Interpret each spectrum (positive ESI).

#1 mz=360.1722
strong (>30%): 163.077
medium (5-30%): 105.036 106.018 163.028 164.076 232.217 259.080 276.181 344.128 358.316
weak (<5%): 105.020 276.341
Ranked ion formulas (unconfirmed): C19H26N3O2S+ (73% of fragment height). Eluted at 538 s.

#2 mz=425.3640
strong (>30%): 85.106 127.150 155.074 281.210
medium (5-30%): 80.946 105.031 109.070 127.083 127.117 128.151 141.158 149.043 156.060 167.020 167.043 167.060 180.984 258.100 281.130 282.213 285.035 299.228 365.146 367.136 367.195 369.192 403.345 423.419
Best ion formula, uncertain: C26H49O4+. Some main peaks are unassigned, so the spectrum may be mixed. Eluted at 549 s.

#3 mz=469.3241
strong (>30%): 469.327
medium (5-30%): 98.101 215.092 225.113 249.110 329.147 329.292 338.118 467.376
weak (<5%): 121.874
Best ion formula, uncertain: C28H46NaO4+. Another ion of the same compound would help confirm this. Eluted at 550 s.

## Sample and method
MS platform: maXis
Method: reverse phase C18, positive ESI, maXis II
Run type: blank
Dataset: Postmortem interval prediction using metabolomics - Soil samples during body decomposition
